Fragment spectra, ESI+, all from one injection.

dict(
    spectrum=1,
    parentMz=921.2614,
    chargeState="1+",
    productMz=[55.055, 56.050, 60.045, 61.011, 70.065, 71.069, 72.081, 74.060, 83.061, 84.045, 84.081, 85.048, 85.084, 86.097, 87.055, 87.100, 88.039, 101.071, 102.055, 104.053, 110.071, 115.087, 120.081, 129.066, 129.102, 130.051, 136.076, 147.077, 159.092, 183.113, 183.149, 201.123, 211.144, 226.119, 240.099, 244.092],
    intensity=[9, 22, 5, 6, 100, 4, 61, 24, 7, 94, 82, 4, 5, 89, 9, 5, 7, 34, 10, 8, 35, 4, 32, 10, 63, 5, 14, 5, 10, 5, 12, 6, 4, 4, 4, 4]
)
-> By mass alone: 159.092 C10H11N2+, 136.076 C8H10NO+, 129.102 C6H13N2O+, 129.066 C5H9N2O2+, 120.081 C8H10N+, 110.071 C5H8N3+, 102.055 C4H8NO2+, 101.071 C4H9N2O+, 88.039 C3H6NO2+, 87.055 C3H7N2O+, 86.097 C5H12N+, 84.081 C5H10N+, 84.045 C4H6NO+, 83.061 C4H7N2+, 74.060 C3H8NO+, 72.081 C4H10N+, 70.065 C4H8N+, 60.045 C2H6NO+, 56.050 C3H6N+, 55.055 C4H7+. No formula scored well. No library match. RT 313 s.

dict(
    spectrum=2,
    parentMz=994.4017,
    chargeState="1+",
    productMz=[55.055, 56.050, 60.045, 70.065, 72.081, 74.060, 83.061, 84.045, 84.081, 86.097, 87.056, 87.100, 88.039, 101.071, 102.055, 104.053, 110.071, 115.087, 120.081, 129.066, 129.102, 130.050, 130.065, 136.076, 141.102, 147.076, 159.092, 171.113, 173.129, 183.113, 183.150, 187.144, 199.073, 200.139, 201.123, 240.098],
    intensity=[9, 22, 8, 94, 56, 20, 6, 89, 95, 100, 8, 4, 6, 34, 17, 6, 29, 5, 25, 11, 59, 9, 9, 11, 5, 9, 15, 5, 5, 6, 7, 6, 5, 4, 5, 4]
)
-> By mass alone: 159.092 C10H11N2+, 147.076 C5H11N2O3+, 136.076 C8H10NO+, 130.065 C9H8N+, 130.050 C5H8NO3+, 129.102 C6H13N2O+, 129.066 C5H9N2O2+, 120.081 C8H10N+, 110.071 C5H8N3+, 102.055 C4H8NO2+, 101.071 C4H9N2O+, 88.039 C3H6NO2+, 87.056 C3H7N2O+, 86.097 C5H12N+, 84.081 C5H10N+, 84.045 C4H6NO+, 83.061 C4H7N2+, 74.060 C3H8NO+, 72.081 C4H10N+, 70.065 C4H8N+, 60.045 C2H6NO+, 56.050 C3H6N+, 55.055 C4H7+. No formula scored well. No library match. RT 313 s.

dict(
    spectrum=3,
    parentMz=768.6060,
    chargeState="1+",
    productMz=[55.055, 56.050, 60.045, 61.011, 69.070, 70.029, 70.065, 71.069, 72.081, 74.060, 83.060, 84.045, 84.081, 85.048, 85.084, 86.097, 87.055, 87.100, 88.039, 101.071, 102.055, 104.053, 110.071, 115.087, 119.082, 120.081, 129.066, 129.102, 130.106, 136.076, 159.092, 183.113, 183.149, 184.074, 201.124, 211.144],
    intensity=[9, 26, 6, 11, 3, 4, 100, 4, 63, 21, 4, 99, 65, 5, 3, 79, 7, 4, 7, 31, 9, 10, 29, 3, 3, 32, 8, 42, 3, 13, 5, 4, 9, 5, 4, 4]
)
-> By mass alone: 136.076 C8H10NO+, 129.102 C6H13N2O+, 129.066 C5H9N2O2+, 120.081 C8H10N+, 110.071 C5H8N3+, 102.055 C4H8NO2+, 101.071 C4H9N2O+, 88.039 C3H6NO2+, 87.055 C3H7N2O+, 86.097 C5H12N+, 84.081 C5H10N+, 84.045 C4H6NO+, 74.060 C3H8NO+, 72.081 C4H10N+, 70.065 C4H8N+, 60.045 C2H6NO+, 56.050 C3H6N+, 55.055 C4H7+. No formula scored well. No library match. RT 313 s.
